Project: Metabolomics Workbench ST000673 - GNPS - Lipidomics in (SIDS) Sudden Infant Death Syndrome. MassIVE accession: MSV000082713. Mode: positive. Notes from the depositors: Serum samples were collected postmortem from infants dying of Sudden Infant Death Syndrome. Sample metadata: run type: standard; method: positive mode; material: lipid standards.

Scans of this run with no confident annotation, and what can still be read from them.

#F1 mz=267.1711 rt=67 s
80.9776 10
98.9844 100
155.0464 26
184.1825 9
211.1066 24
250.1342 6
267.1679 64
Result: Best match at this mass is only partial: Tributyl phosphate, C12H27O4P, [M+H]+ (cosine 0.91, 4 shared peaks). Candidate ion formulas, none certain: C12H28O4P+, score 0.17.

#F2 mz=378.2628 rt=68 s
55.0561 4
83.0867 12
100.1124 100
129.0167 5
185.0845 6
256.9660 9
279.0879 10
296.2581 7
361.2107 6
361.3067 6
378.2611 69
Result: Tentative composition C22H36NO4+. This scan alone may not settle the call.

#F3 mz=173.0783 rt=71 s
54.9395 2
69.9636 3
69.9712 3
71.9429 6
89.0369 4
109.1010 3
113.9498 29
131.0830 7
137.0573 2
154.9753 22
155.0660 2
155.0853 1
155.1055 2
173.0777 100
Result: Tentative composition C6H14NaO4+. The call may need more than this one scan.

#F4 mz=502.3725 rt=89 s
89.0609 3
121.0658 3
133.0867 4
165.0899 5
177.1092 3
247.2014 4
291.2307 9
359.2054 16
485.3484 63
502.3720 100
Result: Ion C27H52NO7+, likely [M+NH4]+ of C27H48O7; structure open.
Structure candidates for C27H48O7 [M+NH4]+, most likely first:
CCCCCCC(C)(C)c1ccc(OCCOCCOCCOCCOCCOCCO)cc1 0.13
CCCCCCCCCc1ccc(OCCOCCOCCOCCOCCOCCO)cc1 0.12
other 0.75

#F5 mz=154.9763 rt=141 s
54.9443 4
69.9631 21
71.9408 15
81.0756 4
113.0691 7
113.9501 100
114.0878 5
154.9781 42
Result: Reads as inorganic or metal-containing ion.

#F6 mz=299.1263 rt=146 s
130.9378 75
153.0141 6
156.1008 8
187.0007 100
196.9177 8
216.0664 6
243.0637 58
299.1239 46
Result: Ion C12H28O2PS2+, likely [M+H]+ of C12H27O2PS2; structure open. This scan alone may not settle the call.

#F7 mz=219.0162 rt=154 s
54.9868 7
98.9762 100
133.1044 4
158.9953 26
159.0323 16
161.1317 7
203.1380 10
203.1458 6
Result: Probably not a sample metabolite as such: calcium adduct ion, CaC4H9N3O5+.

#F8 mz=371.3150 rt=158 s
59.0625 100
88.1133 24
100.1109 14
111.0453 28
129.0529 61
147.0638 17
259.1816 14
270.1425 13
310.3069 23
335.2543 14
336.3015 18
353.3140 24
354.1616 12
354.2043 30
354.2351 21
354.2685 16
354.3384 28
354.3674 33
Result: Tentative composition C22H43O4+. The call may need more than this one scan.

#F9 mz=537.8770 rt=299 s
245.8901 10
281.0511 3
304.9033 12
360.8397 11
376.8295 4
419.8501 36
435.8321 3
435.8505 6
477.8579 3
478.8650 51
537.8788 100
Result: Reads as inorganic or metal-containing ion.

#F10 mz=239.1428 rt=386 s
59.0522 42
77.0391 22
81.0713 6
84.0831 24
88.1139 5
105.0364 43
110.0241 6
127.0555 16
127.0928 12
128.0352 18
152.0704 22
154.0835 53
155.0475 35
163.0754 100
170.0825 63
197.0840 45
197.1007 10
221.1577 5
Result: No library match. No formula scored well. By mass alone: 77.0391 C6H5+.

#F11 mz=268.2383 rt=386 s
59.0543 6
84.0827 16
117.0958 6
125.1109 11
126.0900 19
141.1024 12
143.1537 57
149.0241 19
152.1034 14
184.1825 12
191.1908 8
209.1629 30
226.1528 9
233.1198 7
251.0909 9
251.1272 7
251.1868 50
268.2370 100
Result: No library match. No formula scored well. By mass alone: 143.1537 C8H19N2+, 141.1024 C7H13N2O+.

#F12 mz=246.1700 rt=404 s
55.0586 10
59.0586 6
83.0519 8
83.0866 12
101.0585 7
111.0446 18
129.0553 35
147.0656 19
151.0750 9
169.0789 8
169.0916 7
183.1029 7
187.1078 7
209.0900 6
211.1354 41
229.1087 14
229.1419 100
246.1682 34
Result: Tentative composition C12H24NO4+. The call may need more than this one scan.

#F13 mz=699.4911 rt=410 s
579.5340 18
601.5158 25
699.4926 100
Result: Ion C37H73NaO8P+, likely [M+Na]+ of C37H73O8P; structure open. This scan alone may not settle the call.

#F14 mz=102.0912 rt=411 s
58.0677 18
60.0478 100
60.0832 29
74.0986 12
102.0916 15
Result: Tentative composition C5H12NO+.

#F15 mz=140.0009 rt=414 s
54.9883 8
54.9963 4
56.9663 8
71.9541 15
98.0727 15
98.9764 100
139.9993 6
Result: Reads as inorganic or metal-containing ion.
